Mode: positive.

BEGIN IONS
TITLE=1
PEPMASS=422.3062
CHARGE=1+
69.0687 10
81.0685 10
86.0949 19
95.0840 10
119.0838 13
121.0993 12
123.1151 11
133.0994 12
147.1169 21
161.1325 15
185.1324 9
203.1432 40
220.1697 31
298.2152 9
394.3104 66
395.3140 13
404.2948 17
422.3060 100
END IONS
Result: Best ion formula, uncertain: C28H40NO2+. Estimated probability 0.81. Observed at 7.4 min.
Peak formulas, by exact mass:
  422.3060 C28H40NO2+ (precursor)
  404.2948 C28H38NO+ loss of H2O
  394.3104 C27H40NO+ loss of CO
  220.1697 C14H22NO+
  203.1432 C14H19O+
  185.1324 C14H17+
  161.1325 C12H17+
  147.1169 C11H15+

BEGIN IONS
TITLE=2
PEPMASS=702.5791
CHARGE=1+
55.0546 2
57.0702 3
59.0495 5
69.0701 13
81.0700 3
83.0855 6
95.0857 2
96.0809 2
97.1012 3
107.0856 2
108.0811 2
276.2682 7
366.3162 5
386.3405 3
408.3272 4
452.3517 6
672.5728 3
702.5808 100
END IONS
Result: By mass alone: 108.0811 C7H10N+, 107.0856 C8H11+, 97.1012 C7H13+, 96.0809 C6H10N+, 95.0857 C7H11+, 83.0855 C6H11+, 81.0700 C6H9+, 69.0701 C5H9+, 59.0495 C3H7O+, 57.0702 C4H9+, 55.0546 C4H7+. Formula: undetermined. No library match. Observed at 12.0 min.

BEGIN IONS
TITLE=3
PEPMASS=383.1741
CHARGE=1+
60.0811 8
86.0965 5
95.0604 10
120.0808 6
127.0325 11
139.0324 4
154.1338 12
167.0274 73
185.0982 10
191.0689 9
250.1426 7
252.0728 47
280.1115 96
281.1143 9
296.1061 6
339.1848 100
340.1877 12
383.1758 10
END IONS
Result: Losses from the precursor: CO2 to 339.1848. By mass alone: 154.1338 C8H16N3+, 120.0808 C8H10N+, 95.0604 C5H7N2+, 86.0965 C5H12N+, 60.0811 C3H10N+. Formula: undetermined. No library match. Observed at 0.6 min.

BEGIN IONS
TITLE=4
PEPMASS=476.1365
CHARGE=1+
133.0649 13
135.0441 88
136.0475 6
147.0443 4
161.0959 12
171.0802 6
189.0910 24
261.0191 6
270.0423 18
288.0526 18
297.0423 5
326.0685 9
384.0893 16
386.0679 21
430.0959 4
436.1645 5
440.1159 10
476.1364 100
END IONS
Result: Losses from the precursor: 2 H2O to 440.1159. Formula: undetermined. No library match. Observed at 2.3 min.

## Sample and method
Instrument: Q Exactive
Study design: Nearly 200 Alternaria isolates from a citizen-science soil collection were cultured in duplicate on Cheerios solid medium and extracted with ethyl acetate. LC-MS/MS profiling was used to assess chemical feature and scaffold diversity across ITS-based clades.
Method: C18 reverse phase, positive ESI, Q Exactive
Run type: pooled QC
Dataset: Chemical and Genetic Fungal Diversity
Keywords: LCMS, ALTERNARIA
Accession: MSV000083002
